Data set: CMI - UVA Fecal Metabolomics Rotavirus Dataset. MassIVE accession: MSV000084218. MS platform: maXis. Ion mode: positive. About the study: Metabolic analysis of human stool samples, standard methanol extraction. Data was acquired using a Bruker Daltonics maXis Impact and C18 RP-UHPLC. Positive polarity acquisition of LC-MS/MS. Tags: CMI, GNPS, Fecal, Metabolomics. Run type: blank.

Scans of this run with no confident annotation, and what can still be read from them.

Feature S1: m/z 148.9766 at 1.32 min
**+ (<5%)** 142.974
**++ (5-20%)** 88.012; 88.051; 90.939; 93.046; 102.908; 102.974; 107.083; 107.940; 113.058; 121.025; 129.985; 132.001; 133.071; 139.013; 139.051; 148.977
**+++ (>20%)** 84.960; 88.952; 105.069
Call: Reads as inorganic or metal-containing ion. A better scan would help confirm this.

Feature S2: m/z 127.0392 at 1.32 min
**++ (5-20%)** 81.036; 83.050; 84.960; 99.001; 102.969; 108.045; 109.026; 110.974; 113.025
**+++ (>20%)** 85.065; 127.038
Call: Tentative composition C6H7O3+.

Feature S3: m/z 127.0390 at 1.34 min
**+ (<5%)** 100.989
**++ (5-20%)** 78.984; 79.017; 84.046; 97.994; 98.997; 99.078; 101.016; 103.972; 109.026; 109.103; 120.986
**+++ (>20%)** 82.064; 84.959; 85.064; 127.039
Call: Tentative composition C6H7O3+. A better scan would help confirm this.

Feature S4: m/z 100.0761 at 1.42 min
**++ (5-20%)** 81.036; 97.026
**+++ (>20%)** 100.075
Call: Tentative composition C5H10NO+. A better scan would help confirm this.

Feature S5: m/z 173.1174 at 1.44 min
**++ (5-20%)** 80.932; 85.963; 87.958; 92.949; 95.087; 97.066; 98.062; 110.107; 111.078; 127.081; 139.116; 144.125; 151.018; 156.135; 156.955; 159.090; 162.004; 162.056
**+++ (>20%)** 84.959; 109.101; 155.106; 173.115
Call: Tentative composition C9H17O3+. Some main peaks are unassigned, so the spectrum may be mixed.

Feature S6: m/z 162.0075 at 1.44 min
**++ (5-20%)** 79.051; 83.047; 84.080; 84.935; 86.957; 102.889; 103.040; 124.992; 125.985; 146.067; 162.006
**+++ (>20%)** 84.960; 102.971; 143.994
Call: Reads as inorganic or metal-containing ion.

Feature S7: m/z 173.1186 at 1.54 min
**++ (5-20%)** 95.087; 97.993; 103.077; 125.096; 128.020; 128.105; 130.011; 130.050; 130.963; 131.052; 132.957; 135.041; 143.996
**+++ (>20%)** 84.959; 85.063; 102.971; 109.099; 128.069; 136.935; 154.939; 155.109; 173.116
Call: Losses from the precursor: H2O to 155.109. Formula: undetermined. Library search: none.

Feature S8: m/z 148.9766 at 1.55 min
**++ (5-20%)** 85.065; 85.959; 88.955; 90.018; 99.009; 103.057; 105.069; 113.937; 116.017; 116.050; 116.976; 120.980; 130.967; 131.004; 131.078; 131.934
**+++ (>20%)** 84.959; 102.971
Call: Reads as iron adduct ion (FeC2H7NO3+). A better scan would help confirm this.

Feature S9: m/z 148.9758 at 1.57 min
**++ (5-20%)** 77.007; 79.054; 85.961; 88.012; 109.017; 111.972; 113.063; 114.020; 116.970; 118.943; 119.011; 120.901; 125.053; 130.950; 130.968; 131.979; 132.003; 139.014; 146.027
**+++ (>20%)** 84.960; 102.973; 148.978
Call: Reads as calcium adduct ion (CaC2H5O5+). A better scan would help confirm this.

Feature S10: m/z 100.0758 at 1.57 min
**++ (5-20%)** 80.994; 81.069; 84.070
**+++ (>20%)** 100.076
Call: Tentative composition C5H10NO+.

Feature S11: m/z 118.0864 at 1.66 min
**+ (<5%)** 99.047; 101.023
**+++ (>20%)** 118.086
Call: Tentative composition C5H12NO2+.

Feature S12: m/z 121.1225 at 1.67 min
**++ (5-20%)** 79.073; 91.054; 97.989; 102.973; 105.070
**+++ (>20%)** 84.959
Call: The ion is C6H17O2+. Another ion of the same compound would help confirm this. Some main peaks are unassigned, so the spectrum may be mixed.

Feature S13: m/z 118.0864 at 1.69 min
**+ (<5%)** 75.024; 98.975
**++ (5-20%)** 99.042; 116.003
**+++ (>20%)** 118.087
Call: Tentative composition C5H12NO2+.

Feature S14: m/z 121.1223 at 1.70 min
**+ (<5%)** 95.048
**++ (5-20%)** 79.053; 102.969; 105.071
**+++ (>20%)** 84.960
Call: The ion is C6H17O2+. Another ion of the same compound would help confirm this. Some main peaks are unassigned, so the spectrum may be mixed.

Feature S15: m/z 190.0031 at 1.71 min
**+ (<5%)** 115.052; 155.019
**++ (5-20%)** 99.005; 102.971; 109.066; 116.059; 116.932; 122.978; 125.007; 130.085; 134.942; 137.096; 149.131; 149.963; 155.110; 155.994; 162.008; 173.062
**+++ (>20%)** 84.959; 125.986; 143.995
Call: Reads as inorganic or metal-containing ion. A better scan would help confirm this.
